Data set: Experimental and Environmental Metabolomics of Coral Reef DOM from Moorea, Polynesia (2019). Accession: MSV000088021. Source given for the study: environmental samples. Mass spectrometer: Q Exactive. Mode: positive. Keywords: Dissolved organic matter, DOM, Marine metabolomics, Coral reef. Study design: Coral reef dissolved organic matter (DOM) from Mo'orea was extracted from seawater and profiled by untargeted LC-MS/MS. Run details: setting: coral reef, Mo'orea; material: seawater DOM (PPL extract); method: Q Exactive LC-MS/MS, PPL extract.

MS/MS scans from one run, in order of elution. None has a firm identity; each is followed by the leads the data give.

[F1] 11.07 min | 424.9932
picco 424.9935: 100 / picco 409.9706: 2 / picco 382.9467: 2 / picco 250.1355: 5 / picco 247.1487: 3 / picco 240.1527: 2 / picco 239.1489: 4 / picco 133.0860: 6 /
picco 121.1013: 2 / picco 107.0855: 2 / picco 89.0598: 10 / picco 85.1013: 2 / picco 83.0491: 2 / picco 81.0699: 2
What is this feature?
Losses from the precursor: C3H6 to 382.9467. By mass alone: 133.0860 C6H13O3+, 89.0598 C4H9O2+, 81.0699 C6H9+. Often a marker: 133.0860 (polyethylene glycol unit), 89.0598 (polyethylene glycol unit); isomers are possible. No formula scored well. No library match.

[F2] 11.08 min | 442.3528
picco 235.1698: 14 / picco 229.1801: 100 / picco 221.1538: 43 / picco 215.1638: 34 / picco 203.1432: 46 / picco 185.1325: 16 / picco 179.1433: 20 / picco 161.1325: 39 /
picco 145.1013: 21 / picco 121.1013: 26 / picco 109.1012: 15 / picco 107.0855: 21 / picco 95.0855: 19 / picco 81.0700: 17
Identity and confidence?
Fragments: 229.1801 C13H25O3+, 221.1538 C14H21O2+, 215.1638 C12H23O3+, 203.1432 C14H19O+, 161.1325 C12H17+, 107.0855 C8H11+. Best ion formula, uncertain: C25H48NO5+.

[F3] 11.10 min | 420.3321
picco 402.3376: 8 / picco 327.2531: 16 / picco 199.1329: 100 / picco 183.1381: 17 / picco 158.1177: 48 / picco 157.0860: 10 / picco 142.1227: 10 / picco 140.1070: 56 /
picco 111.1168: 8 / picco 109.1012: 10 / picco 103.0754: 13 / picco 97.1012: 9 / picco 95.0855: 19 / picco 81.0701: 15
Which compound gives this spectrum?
Best ion formula, uncertain: C22H46NO6+.
